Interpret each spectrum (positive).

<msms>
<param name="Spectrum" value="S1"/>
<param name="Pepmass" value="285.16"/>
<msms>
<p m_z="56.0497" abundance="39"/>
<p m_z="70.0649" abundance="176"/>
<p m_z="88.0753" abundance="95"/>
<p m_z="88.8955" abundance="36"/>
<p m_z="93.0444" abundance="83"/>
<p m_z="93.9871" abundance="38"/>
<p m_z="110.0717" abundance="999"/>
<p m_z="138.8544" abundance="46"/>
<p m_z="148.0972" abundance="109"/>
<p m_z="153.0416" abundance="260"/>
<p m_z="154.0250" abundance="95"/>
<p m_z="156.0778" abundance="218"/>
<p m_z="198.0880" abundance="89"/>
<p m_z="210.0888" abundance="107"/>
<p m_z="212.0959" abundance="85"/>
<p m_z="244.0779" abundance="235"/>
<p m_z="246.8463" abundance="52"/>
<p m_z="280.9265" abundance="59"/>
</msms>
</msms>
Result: By mass alone: 148.0972 C6H14NO3+, 110.0717 C5H8N3+, 93.0444 C5H5N2+, 88.0753 C4H10NO+, 70.0649 C4H8N+. Formula: undetermined. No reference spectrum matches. It comes off at 650 s.

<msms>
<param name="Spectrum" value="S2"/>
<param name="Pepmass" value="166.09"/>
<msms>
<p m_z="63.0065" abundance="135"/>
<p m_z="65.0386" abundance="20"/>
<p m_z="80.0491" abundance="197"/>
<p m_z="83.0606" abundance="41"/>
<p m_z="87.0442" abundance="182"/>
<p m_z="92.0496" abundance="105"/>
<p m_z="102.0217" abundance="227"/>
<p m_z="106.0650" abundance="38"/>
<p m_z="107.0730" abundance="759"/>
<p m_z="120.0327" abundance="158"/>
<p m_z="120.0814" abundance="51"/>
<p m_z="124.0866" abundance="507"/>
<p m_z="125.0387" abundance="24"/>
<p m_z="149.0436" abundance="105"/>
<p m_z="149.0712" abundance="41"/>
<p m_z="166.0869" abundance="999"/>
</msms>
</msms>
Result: Formula: undetermined. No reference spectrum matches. It comes off at 652 s.

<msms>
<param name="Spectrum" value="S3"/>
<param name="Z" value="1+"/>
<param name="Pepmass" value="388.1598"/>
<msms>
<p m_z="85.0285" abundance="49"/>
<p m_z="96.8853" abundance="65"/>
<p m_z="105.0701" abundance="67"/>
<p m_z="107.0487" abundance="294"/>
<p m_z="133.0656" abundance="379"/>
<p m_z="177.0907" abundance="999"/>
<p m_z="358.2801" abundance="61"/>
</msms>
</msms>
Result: By mass alone: 107.0487 C7H7O+, 105.0701 C8H9+. Formula: undetermined. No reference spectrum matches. It comes off at 669 s.

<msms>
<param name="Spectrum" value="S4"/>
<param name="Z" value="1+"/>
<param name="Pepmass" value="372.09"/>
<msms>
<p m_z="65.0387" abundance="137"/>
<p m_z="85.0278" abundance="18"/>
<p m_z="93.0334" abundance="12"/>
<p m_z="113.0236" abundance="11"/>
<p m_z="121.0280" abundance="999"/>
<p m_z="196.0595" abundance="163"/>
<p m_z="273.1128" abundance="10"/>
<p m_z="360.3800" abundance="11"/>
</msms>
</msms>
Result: By mass alone: 121.0280 C7H5O2+, 65.0387 C5H5+. Formula: undetermined. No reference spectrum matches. It comes off at 674 s.

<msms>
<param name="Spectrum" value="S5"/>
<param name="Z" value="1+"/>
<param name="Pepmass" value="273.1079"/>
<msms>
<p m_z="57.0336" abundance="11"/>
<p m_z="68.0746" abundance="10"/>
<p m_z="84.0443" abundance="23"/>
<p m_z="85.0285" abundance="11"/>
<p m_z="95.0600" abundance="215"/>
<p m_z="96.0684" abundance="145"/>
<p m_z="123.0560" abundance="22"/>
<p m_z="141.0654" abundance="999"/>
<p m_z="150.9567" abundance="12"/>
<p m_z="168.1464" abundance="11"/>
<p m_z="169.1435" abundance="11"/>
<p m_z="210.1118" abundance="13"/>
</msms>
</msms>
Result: By mass alone: 141.0654 C6H9N2O2+, 95.0600 C5H7N2+. Formula: undetermined. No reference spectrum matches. It comes off at 694 s.

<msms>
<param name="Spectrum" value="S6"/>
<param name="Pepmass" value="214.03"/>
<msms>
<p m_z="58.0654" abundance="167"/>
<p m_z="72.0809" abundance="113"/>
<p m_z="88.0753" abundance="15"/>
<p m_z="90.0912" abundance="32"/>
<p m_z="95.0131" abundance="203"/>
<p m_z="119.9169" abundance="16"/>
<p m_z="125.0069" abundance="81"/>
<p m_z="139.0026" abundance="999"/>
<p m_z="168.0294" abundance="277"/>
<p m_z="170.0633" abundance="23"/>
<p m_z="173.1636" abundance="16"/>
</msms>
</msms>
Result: By mass alone: 95.0131 C5H3O2+. Formula: undetermined. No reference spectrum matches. It comes off at 719 s.

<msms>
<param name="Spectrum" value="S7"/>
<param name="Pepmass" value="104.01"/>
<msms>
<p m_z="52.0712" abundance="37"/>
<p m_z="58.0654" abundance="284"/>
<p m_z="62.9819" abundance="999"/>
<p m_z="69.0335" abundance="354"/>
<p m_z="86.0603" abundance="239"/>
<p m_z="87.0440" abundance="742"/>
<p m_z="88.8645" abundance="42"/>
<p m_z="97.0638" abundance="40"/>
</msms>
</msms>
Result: Formula: undetermined. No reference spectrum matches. It comes off at 750 s.

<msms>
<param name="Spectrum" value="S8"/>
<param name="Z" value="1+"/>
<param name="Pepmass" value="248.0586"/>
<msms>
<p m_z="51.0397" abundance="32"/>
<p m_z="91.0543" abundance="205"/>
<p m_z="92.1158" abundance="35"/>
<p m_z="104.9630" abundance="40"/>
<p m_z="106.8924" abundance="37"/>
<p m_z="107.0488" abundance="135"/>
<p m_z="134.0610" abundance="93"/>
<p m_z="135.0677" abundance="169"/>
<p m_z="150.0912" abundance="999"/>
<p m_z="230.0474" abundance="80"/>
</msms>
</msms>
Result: By mass alone: 150.0912 C9H12NO+, 107.0488 C7H7O+, 91.0543 C7H7+. Formula: undetermined. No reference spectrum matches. It comes off at 751 s.

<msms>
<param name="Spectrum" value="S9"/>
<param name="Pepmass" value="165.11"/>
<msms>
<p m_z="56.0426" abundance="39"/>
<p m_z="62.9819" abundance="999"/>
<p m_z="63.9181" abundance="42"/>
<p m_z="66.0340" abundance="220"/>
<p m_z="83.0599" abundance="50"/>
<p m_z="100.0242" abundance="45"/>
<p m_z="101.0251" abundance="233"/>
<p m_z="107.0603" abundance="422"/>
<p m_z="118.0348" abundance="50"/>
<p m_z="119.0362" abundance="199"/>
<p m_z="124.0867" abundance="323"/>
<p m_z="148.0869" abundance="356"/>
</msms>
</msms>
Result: Formula: undetermined. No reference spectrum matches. It comes off at 767 s.

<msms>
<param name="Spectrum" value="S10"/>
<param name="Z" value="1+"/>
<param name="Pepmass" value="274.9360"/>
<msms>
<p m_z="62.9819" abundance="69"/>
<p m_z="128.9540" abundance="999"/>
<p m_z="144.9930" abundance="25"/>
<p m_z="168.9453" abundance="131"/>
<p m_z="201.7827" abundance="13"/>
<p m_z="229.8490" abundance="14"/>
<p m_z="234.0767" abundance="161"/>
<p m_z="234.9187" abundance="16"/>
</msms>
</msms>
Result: Likely inorganic or metal-containing ion. Estimated probability 0.80. It comes off at 817 s.

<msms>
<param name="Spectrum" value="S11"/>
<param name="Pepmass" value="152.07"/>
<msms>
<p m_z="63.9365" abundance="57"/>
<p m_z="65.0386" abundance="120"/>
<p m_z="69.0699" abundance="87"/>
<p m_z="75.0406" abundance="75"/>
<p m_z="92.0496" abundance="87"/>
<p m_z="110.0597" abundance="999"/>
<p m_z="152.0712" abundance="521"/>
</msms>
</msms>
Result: By mass alone: 110.0597 C6H8NO+, 92.0496 C6H6N+, 69.0699 C5H9+, 65.0386 C5H5+. Formula: undetermined. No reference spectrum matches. It comes off at 979 s.

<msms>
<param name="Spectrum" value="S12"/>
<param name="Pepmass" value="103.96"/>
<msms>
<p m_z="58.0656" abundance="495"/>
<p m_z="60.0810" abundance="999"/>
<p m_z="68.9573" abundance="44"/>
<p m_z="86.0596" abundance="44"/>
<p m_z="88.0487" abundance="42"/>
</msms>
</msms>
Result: Formula: undetermined. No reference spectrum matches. It comes off at 991 s.

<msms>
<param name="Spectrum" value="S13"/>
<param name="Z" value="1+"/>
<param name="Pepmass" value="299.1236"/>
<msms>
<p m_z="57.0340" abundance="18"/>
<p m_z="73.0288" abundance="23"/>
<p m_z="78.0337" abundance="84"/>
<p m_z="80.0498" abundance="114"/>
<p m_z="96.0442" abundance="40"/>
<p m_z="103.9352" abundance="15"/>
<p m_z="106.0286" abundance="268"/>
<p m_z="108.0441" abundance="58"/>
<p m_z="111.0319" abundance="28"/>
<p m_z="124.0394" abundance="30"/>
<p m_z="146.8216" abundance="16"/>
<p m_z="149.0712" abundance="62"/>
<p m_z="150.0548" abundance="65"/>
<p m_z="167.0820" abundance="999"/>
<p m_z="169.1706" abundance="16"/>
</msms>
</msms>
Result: By mass alone: 167.0820 C8H11N2O2+, 108.0441 C6H6NO+, 80.0498 C5H6N+, 78.0337 C5H4N+. Formula: undetermined. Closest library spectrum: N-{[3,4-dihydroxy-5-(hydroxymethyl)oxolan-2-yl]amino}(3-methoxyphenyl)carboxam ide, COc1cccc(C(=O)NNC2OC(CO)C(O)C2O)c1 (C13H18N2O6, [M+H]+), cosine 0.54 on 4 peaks; too weak to name it. It comes off at 1001 s.

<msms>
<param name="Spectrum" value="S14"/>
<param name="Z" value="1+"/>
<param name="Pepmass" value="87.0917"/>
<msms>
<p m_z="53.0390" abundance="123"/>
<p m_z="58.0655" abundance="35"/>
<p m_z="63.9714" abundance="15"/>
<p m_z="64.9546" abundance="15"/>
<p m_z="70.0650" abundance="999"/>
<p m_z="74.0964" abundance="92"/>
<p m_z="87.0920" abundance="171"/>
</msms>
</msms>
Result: By mass alone: 70.0650 C4H8N+. Formula: undetermined. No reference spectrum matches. It comes off at 1356 s.

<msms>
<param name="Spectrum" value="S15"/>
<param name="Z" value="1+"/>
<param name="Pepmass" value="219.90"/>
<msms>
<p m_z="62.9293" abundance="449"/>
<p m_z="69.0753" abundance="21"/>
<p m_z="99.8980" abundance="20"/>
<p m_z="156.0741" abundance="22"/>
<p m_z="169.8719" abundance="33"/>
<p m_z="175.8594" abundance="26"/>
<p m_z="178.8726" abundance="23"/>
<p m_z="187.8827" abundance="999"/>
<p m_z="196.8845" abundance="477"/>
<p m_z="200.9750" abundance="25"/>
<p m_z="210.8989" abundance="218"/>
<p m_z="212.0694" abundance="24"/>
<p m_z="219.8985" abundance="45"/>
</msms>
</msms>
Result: Likely inorganic or metal-containing ion. Estimated probability 0.80. It comes off at 1440 s.

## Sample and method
Sample origin: Homo sapiens
Instrument: Q Exactive
This injection: method: pHILIC, Q Exactive, positive mode MS/MS; smoking: NonSmoker; extract: chloroform/methanol/water (1:3:1); material: urine; clinical group: resistant hypertension patients
Dataset: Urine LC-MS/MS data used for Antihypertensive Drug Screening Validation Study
